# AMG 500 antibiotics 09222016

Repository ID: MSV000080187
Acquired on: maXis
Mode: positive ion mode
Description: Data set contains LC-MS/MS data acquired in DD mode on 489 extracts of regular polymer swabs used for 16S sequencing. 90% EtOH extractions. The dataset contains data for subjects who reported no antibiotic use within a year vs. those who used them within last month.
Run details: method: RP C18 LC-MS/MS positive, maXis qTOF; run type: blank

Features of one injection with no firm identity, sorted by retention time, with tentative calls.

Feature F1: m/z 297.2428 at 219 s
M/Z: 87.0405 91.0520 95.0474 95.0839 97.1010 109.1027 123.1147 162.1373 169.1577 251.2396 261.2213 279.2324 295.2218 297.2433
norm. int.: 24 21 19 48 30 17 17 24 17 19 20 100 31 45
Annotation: Ion formula C18H33O3+; adduct and structure open.

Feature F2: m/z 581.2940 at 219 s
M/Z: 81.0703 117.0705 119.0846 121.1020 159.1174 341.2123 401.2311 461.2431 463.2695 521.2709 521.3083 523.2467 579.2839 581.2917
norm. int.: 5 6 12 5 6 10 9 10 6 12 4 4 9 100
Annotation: Ion formula probably C28H46NaO11+. This scan alone may not settle the call. Estimated probability 0.71.
Peak assignments: 81.0703 = C6H9+ | 117.0705 = C9H9+ | 119.0846 = C9H11+ | 121.1020 = C9H13+ | 159.1174 = C12H15+ | 401.2311 = C22H34NaO5+ | 463.2695 = C26H39O7+ | 521.2709 = C26H42NaO9+ loss of C2H4O2 | 581.2917 = C28H46NaO11+ precursor

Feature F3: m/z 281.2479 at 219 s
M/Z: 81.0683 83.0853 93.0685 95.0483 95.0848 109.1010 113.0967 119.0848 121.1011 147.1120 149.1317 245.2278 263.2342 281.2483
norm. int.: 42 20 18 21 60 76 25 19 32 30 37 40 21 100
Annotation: Ion formula C18H33O2+; adduct and structure open.

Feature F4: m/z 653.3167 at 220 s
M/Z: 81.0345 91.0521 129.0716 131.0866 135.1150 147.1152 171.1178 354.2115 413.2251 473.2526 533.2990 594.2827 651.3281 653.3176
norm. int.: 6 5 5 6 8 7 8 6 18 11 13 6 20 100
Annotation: Mass differences fit C6H12O6 to 473.2526. Fragments with one fitting formula: 171.1178 C13H15+, 81.0345 C5H5O+. No formula scored well. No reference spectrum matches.

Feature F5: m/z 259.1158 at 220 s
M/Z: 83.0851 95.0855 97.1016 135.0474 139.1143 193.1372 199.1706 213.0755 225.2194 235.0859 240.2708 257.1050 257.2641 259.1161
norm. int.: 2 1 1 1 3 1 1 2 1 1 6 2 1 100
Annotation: Fragments with one fitting formula: 97.1016 C7H13+, 95.0855 C7H11+, 83.0851 C6H11+. No formula scored well. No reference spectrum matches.

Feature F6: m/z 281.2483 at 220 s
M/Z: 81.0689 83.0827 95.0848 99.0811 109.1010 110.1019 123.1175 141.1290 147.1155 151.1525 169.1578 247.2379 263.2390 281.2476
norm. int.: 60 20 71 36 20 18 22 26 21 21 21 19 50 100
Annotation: Ion formula C18H33O2+; adduct and structure open. This scan alone may not settle the call.

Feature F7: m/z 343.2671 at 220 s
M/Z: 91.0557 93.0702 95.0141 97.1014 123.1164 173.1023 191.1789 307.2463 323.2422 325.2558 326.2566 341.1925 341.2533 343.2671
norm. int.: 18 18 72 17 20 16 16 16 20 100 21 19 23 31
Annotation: Mass differences fit H2O to 325.2558, 2 H2O to 307.2463. Fragments with one fitting formula: 173.1023 C6H13N4O2+, 123.1164 C9H15+, 97.1014 C7H13+, 93.0702 C7H9+. No formula scored well. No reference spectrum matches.

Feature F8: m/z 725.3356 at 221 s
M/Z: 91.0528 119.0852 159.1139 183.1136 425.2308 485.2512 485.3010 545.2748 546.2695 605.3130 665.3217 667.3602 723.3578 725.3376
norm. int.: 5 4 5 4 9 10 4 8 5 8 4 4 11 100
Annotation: Ion formula probably C34H54NaO15+. This scan alone may not settle the call. Estimated probability 0.75.
Peak assignments: 119.0852 = C9H11+ | 425.2308 = C24H34NaO5+ | 485.2512 = C26H38NaO7+ | 545.2748 = C28H42NaO9+ | 546.2695 = C26H42O12+• | 725.3376 = C34H54NaO15+ precursor
